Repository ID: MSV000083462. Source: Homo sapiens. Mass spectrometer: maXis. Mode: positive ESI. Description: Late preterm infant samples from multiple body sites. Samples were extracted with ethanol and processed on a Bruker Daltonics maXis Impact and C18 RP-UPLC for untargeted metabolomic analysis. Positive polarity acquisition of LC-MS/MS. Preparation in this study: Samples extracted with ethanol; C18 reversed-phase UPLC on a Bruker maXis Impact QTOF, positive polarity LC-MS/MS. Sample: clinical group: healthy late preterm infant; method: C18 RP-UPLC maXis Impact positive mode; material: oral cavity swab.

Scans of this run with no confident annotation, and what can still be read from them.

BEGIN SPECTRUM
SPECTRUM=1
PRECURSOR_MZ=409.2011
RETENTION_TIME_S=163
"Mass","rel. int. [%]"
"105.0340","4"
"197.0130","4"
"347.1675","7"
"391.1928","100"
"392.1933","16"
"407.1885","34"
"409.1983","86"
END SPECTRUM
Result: Losses from the precursor: H2O to 391.1928. Ranked ion formulas (unconfirmed): C24H26N4NaO+ (100% of fragment height). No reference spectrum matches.

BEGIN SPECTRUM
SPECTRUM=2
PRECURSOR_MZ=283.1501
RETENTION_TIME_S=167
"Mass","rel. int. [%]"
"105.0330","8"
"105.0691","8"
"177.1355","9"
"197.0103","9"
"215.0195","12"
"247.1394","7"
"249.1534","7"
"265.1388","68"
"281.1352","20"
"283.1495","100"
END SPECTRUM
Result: Losses from the precursor: H2O to 265.1388. Ranked ion formulas (unconfirmed): C10H23N2O7+ (68% of fragment height). If right, neutral C10H22N2O7, [M+H]+. Under C10H23N2O7+: fragments: 265.1388 C10H21N2O6+, 105.0691 C8H9+, 105.0330 C7H5O+. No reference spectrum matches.

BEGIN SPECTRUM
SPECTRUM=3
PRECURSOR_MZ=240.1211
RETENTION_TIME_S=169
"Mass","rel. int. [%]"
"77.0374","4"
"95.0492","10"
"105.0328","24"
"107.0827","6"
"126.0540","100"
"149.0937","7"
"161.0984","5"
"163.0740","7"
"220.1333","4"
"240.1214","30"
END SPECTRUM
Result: Likely formula C12H17NO4 ([M+H]+, ion C12H18NO4+). Confidence 0.72.
Annotated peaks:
- 240.1214 precursor
- 163.0740 C10H11O2+ (loss of C2H7NO2)
- 126.0540 C6H8NO2+
- 105.0328 C7H5O+
- 95.0492 C6H7O+
- 77.0374 C6H5+

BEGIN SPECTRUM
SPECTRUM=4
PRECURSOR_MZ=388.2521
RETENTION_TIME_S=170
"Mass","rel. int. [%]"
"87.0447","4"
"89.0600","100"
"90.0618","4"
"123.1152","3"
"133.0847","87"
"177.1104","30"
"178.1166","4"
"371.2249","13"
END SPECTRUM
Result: [M+NH4]+ of C16H34O9, probably Octaethylene glycol, OCCOCCOCCOCCOCCOCCOCCOCCO. Likely class: Organooxygen compounds. Confidence 0.89.
Annotated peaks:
- 371.2249 C16H35O9+ (loss of NH3)
- 177.1104 C8H17O4+
- 133.0847 C6H13O3+
- 89.0600 C4H9O2+
Candidates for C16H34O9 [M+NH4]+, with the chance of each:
- Octaethylene glycol, OCCOCCOCCOCCOCCOCCOCCOCCO 0.89
- none of these 0.11

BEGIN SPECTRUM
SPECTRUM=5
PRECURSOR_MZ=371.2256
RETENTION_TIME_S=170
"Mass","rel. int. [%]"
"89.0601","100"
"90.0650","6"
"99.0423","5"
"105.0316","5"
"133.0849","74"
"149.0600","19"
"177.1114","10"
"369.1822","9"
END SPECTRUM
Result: [M+H]+ of C16H34O9, probably Octaethylene glycol, OCCOCCOCCOCCOCCOCCOCCOCCO. Likely class: Organooxygen compounds. Confidence 0.90.
Annotated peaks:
- 177.1114 C8H17O4+
- 149.0600 C9H9O2+
- 133.0849 C6H13O3+
- 99.0423 C5H7O2+
- 89.0601 C4H9O2+
Candidates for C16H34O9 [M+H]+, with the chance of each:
- Octaethylene glycol, OCCOCCOCCOCCOCCOCCOCCOCCO 0.90
- none of these 0.10

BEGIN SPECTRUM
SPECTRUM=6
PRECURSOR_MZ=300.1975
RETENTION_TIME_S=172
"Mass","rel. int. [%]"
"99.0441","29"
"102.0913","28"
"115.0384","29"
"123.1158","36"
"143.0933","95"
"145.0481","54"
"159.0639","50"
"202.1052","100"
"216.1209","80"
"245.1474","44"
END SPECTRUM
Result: Formula: undetermined. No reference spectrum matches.

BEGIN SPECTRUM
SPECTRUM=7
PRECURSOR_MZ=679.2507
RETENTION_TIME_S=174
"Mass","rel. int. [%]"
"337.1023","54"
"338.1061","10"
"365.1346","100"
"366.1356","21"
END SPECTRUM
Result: Ranked ion formulas (unconfirmed): C29H43O18+ (96% of fragment height). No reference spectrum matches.

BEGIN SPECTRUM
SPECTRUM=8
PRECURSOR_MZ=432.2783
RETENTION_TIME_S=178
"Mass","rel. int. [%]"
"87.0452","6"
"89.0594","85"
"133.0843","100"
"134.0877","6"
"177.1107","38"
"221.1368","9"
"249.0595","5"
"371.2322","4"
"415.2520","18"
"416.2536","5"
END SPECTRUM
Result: [M+NH4]+ of C18H38O10, probably Nonaethylene glycol, OCCOCCOCCOCCOCCOCCOCCOCCOCCO. Likely class: Organooxygen compounds. Confidence 0.87.
Annotated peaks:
- 415.2520 C18H39O10+ (loss of NH3)
- 221.1368 C10H21O5+
- 177.1107 C8H17O4+
- 133.0843 C6H13O3+
- 89.0594 C4H9O2+
- 87.0452 C4H7O2+
Candidates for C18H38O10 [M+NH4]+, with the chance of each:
- Nonaethylene glycol, OCCOCCOCCOCCOCCOCCOCCOCCOCCO 0.87
- none of these 0.13

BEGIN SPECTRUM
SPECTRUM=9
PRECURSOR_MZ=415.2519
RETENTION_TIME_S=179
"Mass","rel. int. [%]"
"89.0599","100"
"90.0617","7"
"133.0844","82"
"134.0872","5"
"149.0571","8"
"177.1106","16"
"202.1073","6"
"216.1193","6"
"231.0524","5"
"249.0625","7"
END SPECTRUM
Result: [M+H]+ of C18H38O10, probably Nonaethylene glycol, OCCOCCOCCOCCOCCOCCOCCOCCOCCO. A better scan would help confirm this. Confidence 0.76.
Annotated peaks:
- 177.1106 C8H17O4+
- 133.0844 C6H13O3+
- 89.0599 C4H9O2+
Candidates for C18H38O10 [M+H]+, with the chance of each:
- Nonaethylene glycol, OCCOCCOCCOCCOCCOCCOCCOCCOCCO 0.76
- none of these 0.24

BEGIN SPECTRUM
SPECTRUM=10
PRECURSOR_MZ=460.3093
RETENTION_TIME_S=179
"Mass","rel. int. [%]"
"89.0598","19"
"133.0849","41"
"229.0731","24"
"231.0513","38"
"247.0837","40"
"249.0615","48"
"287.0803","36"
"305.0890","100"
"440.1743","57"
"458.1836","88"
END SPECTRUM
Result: Tentative composition C20H46NO10+. A better scan would help confirm this. Much of the strong signal is not assigned to this ion.

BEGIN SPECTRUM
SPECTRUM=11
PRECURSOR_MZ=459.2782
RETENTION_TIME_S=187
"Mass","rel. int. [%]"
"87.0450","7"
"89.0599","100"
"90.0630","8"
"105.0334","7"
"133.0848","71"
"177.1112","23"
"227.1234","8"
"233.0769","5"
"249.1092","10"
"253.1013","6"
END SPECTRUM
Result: [M+H]+ of C20H42O11, probably decaethylene glycol, OCCOCCOCCOCCOCCOCCOCCOCCOCCOCCO. Likely class: Organooxygen compounds. Confidence 0.89.
Annotated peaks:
- 177.1112 C8H17O4+
- 133.0848 C6H13O3+
- 105.0334 C7H5O+
- 89.0599 C4H9O2+
- 87.0450 C4H7O2+
Candidates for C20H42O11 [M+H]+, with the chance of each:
- decaethylene glycol, OCCOCCOCCOCCOCCOCCOCCOCCOCCOCCO 0.89
- none of these 0.11

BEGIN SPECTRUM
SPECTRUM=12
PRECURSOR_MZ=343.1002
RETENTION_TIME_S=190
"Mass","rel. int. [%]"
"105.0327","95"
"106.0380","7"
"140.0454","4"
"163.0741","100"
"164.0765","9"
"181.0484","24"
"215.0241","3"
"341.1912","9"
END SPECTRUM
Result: Likely formula C15H20O10 ([M+H-H2O]+, ion C15H19O9+). A better scan would help confirm this. Confidence 0.76.
Annotated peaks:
- 181.0484 C9H9O4+
- 163.0741 C10H11O2+
- 105.0327 C7H5O+
Candidates, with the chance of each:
- COc1cc(C(=O)OCC2OC(O)C(O)C(O)C2O)cc(OC)c1O as [M+H-H2O]+ 0.49
- Benzoic acid + 1O, 2MeO, O-Hex, COc1cc(C(=O)OC2OC(CO)C(O)C(O)C2O)cc(OC)c1O as [M+H-H2O]+ 0.08
- COc1cc2cc(OC)c1OC1OC(COC2=O)C(O)C(O)C1O as [M+H]+ 0.03
- none of these 0.40

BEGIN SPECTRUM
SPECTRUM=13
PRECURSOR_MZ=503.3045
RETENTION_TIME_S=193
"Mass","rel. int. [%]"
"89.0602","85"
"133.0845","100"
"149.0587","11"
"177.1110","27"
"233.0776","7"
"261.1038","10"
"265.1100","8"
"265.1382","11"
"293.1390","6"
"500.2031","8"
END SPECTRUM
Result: Tentatively undecaethylene glycol, OCCOCCOCCOCCOCCOCCOCCOCCOCCOCCOCCO (C22H46O12, [M+H]+). Likely class: Organooxygen compounds. Confidence 0.57.
Annotated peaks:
- 265.1100 C14H17O5+
- 177.1110 C8H17O4+
- 149.0587 C9H9O2+
- 133.0845 C6H13O3+
- 89.0602 C4H9O2+
Candidates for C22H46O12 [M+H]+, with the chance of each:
- undecaethylene glycol, OCCOCCOCCOCCOCCOCCOCCOCCOCCOCCOCCO 0.57
- none of these 0.43

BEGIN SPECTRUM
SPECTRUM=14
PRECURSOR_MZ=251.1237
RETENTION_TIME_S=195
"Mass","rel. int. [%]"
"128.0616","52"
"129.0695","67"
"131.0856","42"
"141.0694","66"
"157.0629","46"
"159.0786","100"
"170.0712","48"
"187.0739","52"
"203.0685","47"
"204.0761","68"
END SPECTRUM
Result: Formula: undetermined. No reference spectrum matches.

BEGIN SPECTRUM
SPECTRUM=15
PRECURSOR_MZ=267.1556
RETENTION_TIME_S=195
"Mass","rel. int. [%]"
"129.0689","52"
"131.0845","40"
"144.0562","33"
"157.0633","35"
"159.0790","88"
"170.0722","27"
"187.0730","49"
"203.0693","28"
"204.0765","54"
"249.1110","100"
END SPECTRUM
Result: Tentative composition C13H24NaO4+. A better scan would help confirm this.

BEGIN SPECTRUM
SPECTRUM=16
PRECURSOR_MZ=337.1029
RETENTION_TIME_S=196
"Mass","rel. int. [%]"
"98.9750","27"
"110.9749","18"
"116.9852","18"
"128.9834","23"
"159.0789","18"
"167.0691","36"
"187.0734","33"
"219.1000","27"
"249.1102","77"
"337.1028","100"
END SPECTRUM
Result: Reads as calcium adduct ion (CaC11H23NO8+). Confidence 0.63.

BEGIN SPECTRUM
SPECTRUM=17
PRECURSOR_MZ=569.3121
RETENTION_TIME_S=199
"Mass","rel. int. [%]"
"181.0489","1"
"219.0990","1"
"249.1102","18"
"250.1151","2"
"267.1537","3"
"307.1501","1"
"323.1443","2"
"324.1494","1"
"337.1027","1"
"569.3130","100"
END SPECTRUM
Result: [M+Na]+ of C24H50O13, probably dodecaethylene glycol, OCCOCCOCCOCCOCCOCCOCCOCCOCCOCCOCCOCCO. This ion alone may not settle the call. Confidence 0.75.

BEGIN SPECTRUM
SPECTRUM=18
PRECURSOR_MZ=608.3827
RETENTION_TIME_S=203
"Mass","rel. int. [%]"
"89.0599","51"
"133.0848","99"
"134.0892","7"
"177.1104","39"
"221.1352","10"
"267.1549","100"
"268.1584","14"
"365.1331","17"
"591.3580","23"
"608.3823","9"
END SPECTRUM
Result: Composition C26H58NO14+; not identified further. Likely class: Organooxygen compounds. Confidence 1.00.
Annotated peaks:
- 608.3823 precursor
- 591.3580 C26H55O14+ (loss of NH3)
- 365.1331 C11H25O13+
- 221.1352 C17H17+
- 177.1104 C8H17O4+
- 133.0848 C6H13O3+
- 89.0599 C4H9O2+

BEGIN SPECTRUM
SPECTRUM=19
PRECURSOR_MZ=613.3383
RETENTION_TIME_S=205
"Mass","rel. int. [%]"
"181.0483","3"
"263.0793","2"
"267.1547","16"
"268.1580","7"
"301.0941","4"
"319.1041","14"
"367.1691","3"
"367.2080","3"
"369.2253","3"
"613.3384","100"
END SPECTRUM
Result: [M+Na]+ of C26H54O14, probably HO-PEG13-OH, OCCOCCOCCOCCOCCOCCOCCOCCOCCOCCOCCOCCOCCO. This ion alone may not settle the call. Confidence 0.90.
Annotated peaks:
- 613.3384 precursor
- 301.0941 C13H17O8+
- 263.0793 C10H15O8+

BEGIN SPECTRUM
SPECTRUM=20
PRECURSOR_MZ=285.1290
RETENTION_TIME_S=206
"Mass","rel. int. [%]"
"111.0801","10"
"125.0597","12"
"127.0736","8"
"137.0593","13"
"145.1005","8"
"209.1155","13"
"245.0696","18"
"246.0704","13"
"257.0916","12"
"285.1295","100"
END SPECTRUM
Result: Composition C12H22NaO6+; not identified further. This ion alone may not settle the call. Confidence 0.98.
Annotated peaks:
- 285.1295 precursor
- 127.0736 C5H12NaO2+
- 125.0597 C7H9O2+

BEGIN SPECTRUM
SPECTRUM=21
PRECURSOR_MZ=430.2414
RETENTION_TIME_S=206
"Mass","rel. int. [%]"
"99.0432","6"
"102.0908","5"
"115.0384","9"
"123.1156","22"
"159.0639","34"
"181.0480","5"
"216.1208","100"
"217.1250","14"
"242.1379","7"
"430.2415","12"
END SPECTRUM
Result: Composition C21H36NO8+; not identified further. Much of the strong signal is not assigned to this ion.

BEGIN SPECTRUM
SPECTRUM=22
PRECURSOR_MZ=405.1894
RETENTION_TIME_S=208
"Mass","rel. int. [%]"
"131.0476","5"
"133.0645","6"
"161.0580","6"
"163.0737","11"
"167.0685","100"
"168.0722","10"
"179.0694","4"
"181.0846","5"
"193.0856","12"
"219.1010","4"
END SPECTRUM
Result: Composition C22H29O7+; not identified further. Much of the strong signal is not assigned to this ion.

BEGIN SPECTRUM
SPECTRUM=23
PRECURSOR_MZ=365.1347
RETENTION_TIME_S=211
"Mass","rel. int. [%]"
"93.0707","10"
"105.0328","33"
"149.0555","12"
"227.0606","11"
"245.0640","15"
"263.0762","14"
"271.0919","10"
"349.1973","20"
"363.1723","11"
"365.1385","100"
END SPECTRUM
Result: Tentative composition C20H22NaO5+. A better scan would help confirm this.

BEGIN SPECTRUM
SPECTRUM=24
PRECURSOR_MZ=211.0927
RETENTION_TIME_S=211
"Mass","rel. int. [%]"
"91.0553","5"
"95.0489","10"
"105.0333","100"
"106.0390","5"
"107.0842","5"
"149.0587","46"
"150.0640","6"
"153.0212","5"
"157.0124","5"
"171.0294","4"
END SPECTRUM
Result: Tentatively Azelaic acid, O=C(O)CCCCCCCC(=O)O (C9H16O4, [M+Na]+). This ion alone may not settle the call. Confidence 0.62.
Annotated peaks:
- 105.0333 C7H5O+
- 95.0489 C6H7O+
- 91.0553 C7H7+

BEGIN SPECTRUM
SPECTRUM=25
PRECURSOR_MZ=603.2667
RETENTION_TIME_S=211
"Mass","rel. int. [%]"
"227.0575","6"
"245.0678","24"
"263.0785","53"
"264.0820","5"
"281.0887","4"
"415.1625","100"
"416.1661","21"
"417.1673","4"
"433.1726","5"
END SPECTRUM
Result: Ranked ion formulas (unconfirmed): C28H43O14+ (95% of fragment height). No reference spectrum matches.

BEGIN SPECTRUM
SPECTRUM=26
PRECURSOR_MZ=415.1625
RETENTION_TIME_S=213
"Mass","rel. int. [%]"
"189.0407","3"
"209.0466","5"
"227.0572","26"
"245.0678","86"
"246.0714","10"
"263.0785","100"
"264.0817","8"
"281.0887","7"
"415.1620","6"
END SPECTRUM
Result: Tentative composition C19H27O10+. Possibly formed in the source. Confidence 0.61.
Annotated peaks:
- 415.1620 precursor
- 281.0887 C10H17O9+
- 263.0785 C10H15O8+
- 245.0678 C10H13O7+
- 227.0572 C10H11O6+
- 209.0466 C10H9O5+

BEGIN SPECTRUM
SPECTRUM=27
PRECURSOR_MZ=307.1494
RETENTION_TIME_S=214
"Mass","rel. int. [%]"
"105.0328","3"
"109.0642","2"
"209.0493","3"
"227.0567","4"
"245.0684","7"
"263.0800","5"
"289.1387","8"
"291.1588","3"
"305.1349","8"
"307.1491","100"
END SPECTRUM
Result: Tentative composition C15H24NaO5+.

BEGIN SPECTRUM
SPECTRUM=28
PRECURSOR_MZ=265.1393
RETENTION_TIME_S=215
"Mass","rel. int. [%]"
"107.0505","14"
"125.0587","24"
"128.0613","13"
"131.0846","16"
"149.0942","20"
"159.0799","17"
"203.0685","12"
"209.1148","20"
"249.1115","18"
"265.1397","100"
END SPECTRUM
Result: Likely formula C13H22O4 ([M+Na]+, ion C13H22NaO4+). A better scan would help confirm this. Confidence 0.83.
Annotated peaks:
- 265.1397 precursor
- 249.1115 C12H18NaO4+ (loss of CH4)
- 209.1148 C10H18NaO3+ (loss of C3H4O)
- 149.0942 C8H14NaO+
- 107.0505 C7H7O+

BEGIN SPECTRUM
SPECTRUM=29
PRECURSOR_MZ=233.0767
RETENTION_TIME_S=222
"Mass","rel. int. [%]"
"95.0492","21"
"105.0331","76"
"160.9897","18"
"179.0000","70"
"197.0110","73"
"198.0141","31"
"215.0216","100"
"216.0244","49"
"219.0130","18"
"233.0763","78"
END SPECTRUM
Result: Composition C11H14NaO4+; not identified further. This ion alone may not settle the call. Much of the strong signal is not assigned to this ion.

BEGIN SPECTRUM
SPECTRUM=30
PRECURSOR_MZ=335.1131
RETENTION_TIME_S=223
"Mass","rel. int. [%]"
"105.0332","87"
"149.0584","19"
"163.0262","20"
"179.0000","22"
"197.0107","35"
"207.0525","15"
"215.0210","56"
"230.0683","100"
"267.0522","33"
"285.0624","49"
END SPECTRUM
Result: Likely metal adduct ion. Confidence 0.52.

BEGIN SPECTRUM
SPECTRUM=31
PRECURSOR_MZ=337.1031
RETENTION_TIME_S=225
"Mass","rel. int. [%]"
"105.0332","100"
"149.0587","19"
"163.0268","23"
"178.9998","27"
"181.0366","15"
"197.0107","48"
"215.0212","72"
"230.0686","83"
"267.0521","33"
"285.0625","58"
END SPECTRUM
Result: [M+Na]+ of C18H18O5, probably Diethylene glycol dibenzoate, O=C(OCCOCCOC(=O)c1ccccc1)c1ccccc1. Much of the strong signal is not assigned to this ion.

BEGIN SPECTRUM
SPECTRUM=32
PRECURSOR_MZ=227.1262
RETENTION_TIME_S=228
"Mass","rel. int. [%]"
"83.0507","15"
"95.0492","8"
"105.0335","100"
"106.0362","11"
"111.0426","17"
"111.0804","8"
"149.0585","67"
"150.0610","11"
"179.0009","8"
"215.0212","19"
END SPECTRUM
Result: Likely formula C12H18O4 ([M+H]+, ion C12H19O4+). A better scan would help confirm this. Confidence 0.85.
Annotated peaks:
- 149.0585 C9H9O2+ (loss of C3H10O2)
- 111.0804 C7H11O+
- 111.0426 C6H7O2+
- 105.0335 C7H5O+
- 95.0492 C6H7O+
- 83.0507 C5H7O+

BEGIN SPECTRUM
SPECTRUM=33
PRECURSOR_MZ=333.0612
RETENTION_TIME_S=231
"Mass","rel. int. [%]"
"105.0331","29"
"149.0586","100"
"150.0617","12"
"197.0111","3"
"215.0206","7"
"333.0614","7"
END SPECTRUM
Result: [M+Na]+ of C12H14N4O4S, probably Sulfadimethoxine, COc1cc(NS(=O)(=O)c2ccc(N)cc2)nc(OC)n1. Likely class: Benzene and substituted derivatives. This ion alone may not settle the call. Confidence 0.71.

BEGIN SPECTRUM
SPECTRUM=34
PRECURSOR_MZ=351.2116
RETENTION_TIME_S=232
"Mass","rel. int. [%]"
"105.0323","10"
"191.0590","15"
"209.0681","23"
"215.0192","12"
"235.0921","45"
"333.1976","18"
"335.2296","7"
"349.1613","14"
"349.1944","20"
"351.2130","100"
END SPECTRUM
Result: Tentative composition C18H32NaO5+. A better scan would help confirm this.
